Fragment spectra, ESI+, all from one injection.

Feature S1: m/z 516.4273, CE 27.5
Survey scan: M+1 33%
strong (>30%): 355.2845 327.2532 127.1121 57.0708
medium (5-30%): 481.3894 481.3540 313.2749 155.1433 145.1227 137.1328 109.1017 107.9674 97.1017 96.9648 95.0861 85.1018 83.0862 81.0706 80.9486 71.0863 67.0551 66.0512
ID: The ion is C29H58NO6+. Likely class: Glycerolipids. Eluted at 1.8 min.
Fragment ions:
57.0708 C4H9+
67.0551 C5H7+
71.0863 C5H11+
81.0706 C6H9+
83.0862 C6H11+
85.1018 C6H13+
95.0861 C7H11+
97.1017 C7H13+
109.1017 C8H13+
127.1121 C8H15O+
145.1227 C8H17O2+
155.1433 C10H19O+
313.2749 C19H37O3+
481.3894 C29H53O5+ (H2O + NH3 lost)

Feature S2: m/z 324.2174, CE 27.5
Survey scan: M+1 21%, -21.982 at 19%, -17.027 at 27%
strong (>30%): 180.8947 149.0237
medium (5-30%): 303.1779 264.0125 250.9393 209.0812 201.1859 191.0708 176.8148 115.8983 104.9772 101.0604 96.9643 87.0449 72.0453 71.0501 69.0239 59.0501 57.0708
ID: Ion C18H30NO4+, likely [M+NH4]+ of C18H26O4; structure open. Likely class: Benzene and substituted derivatives. Eluted at 1.8 min.
Fragment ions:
57.0708 C4H9+
59.0501 C3H7O+
71.0501 C4H7O+
87.0449 C4H7O2+
101.0604 C5H9O2+
149.0237 C8H5O3+
201.1859 C12H25O2+
209.0812 C11H13O4+

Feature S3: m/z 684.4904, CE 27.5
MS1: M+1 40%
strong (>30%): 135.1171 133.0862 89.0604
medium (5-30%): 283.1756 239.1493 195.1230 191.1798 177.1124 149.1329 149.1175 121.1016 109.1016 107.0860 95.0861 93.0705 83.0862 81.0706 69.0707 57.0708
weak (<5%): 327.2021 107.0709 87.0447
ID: Ion C34H70NO12+, likely [M+NH4]+ of C34H66O12; structure open. Eluted at 1.8 min.
Fragment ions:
57.0708 C4H9+
69.0707 C5H9+
81.0706 C6H9+
83.0862 C6H11+
87.0447 C4H7O2+
89.0604 C4H9O2+
93.0705 C7H9+
95.0861 C7H11+
107.0709 C4H11O3+
107.0860 C8H11+
109.1016 C8H13+
133.0862 C6H13O3+
177.1124 C8H17O4+
191.1798 C14H23+
195.1230 C8H19O5+
239.1493 C10H23O6+
283.1756 C12H27O7+
327.2021 C14H31O8+
Possible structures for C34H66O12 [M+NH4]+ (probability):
0.35 CC(C)CC(C)(C#CC(C)(CC(C)C)OCCOCCOCCOCCOCCO)OCCOCCOCCOCCOCCO
0.65 other

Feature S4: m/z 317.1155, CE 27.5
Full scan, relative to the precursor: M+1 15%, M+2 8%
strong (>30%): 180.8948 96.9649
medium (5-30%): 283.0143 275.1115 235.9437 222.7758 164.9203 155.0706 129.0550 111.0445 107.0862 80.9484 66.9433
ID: The ion is C16H22KO4+. Another ion of the same compound would help confirm this. Much of the strong signal is not assigned to this ion. Eluted at 1.8 min.

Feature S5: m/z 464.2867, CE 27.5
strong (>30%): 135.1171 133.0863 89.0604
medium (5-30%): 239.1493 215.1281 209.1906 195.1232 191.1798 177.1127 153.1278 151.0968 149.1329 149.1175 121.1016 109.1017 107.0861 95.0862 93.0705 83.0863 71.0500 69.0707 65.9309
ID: Best ion formula, uncertain: C22H42NO9+. Another ion of the same compound would help confirm this. The spectrum may be mixed. Eluted at 1.8 min.
Fragment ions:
69.0707 C5H9+
71.0500 C4H7O+
83.0863 C6H11+
89.0604 C4H9O2+
93.0705 C7H9+
95.0862 C7H11+
107.0861 C8H11+
109.1017 C8H13+
133.0863 C6H13O3+
151.0968 C6H15O4+
153.1278 C10H17O+
177.1127 C8H17O4+
191.1798 C14H23+
195.1232 C8H19O5+
209.1906 C14H25O+
215.1281 C11H19O4+
239.1493 C10H23O6+

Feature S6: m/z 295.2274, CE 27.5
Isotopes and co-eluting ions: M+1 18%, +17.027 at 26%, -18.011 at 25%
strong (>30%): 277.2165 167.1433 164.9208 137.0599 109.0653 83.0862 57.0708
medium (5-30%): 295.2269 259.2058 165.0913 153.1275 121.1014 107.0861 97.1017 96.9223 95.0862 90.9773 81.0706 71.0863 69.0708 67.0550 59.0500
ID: The ion is C18H31O3+. Eluted at 1.8 min.
Fragment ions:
57.0708 C4H9+
59.0500 C3H7O+
67.0550 C5H7+
69.0708 C5H9+
71.0863 C5H11+
81.0706 C6H9+
83.0862 C6H11+
95.0862 C7H11+
97.1017 C7H13+
107.0861 C8H11+
109.0653 C7H9O+
137.0599 C8H9O2+
153.1275 C10H17O+
165.0913 C10H13O2+
167.1433 C11H19O+
295.2269 C18H31O3+ precursor

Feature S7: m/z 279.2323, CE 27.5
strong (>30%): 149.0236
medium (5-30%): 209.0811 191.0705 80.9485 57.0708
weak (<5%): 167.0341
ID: The ion is C18H31O2+. A better scan would help confirm this. Much of the strong signal is not assigned to this ion. The spectrum may be mixed. Eluted at 1.8 min.

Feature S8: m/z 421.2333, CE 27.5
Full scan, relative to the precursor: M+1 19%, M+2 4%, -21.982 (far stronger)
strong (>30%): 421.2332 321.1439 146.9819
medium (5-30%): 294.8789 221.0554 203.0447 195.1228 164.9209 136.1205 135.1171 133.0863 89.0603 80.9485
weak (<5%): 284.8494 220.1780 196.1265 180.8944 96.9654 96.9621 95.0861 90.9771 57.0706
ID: Tentatively Tri(butoxyethyl)phosphate, CCCCOCCOP(=O)(OCCOCCCC)OCCOCCCC (C18H39O7P, [M+Na]+). Eluted at 1.9 min.

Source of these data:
Sample origin: Homo sapiens
Mass spectrometer: Thermo Q Exactive Orbitrap
Run details: clinical group: healthy; extract: hexane phase (neutral lipids); material: adipose tissue; chromatography: Reversed phase; Thermo Accucore C18 (150 x 2.1mm,2.6um); extraction phase: HEX
Data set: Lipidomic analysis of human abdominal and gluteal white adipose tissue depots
